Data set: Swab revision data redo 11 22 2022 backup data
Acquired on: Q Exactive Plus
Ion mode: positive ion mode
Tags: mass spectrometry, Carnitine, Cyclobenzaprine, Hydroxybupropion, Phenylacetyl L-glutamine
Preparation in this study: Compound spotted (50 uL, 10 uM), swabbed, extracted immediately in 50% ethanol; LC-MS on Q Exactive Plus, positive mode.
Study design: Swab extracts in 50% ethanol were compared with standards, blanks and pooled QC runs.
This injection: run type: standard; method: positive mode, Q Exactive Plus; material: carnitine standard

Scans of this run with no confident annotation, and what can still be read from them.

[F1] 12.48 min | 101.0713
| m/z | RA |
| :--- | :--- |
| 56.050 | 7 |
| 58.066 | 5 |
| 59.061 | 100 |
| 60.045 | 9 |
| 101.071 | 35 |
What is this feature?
Likely formula C4H8N2O ([M+H]+, ion C4H9N2O+).
Peak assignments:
- 56.050: C3H6N+ (CH3NO lost)
- 58.066: C3H8N+ (HNCO lost)
- 59.061: C2H7N2+ (C2H2O lost)
- 60.045: C2H6NO+ (C2H3N lost)
- 101.071: precursor

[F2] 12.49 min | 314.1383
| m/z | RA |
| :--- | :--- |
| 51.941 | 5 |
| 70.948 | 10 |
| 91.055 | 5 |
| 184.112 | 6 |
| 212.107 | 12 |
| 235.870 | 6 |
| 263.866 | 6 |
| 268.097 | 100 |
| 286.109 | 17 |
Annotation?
[M+H]+ of C18H19NO4, probably Coumarin 314, CCOC(=O)c1cc2cc3c4c(c2oc1=O)CCCN4CCC3.
Chance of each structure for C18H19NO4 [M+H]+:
- 88% Coumarin 314, CCOC(=O)c1cc2cc3c4c(c2oc1=O)CCCN4CCC3
- 12% none of these
Peak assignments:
- 91.055: C7H7+ benzyl/tropylium
- 184.112: C13H14N+ (C5H6O4 lost)
- 212.107: C14H14NO+ (C4H6O3 lost)
- 268.097: C16H14NO3+ (C2H6O lost)
- 286.109: C16H16NO4+ (C2H4 lost)

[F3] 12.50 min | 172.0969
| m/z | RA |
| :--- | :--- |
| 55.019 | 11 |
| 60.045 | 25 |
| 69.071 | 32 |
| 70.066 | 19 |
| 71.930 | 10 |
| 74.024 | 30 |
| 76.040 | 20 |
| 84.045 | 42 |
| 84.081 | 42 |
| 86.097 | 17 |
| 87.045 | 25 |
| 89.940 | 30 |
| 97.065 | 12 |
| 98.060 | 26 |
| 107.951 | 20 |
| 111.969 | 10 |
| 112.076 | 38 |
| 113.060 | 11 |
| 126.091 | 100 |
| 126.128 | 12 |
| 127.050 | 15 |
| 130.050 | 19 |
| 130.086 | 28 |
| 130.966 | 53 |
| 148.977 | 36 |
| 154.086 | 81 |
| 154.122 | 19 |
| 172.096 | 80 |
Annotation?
Likely formula C8H13NO3 ([M+H]+, ion C8H14NO3+).
Peak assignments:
- 55.019: C3H3O+ (C5H11NO2 lost)
- 60.045: C2H6NO+ (C6H8O2 lost)
- 69.071: C5H9+ (C3H5NO3 lost)
- 70.066: C4H8N+ (C4H6O3 lost)
- 74.024: C2H4NO2+ (C6H10O lost)
- 76.040: C2H6NO2+ (C6H8O lost)
- 84.045: C4H6NO+ (C4H8O2 lost)
- 84.081: C5H10N+ (C3H4O3 lost)
- 86.097: C5H12N+ (C3H2O3 lost)
- 87.045: C4H7O2+ (C4H7NO lost)
- 97.065: C6H9O+ (C2H5NO2 lost)
- 98.060: C5H8NO+ (C3H6O2 lost)
- 112.076: C6H10NO+ (C2H4O2 lost)
- 113.060: C6H9O2+ (C2H5NO lost)
- 126.091: C7H12NO+ (CH2O2 lost)
- 130.050: C5H8NO3+ (C3H6 lost)
- 130.086: C6H12NO2+ (C2H2O lost)
- 154.086: C8H12NO2+ (H2O lost)
- 172.096: precursor

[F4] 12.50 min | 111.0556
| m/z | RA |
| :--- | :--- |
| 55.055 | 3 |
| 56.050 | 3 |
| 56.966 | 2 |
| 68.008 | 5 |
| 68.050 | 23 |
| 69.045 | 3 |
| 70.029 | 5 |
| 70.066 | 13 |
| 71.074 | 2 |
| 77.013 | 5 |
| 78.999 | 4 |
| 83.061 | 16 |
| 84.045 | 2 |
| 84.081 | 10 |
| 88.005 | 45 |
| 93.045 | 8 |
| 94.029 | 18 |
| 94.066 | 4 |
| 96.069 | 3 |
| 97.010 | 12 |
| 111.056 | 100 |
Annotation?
Mass differences fit NH3 to 94.029, H2O to 93.045, CO to 83.061, HNCO to 68.050. Small ions: 94.029 C5H4NO+, 93.045 C5H5N2+, 83.061 C4H7N2+, 70.029 C3H4NO+, 69.045 C3H5N2+, 68.050 C4H6N+, 56.050 C3H6N+, 55.055 C4H7+.
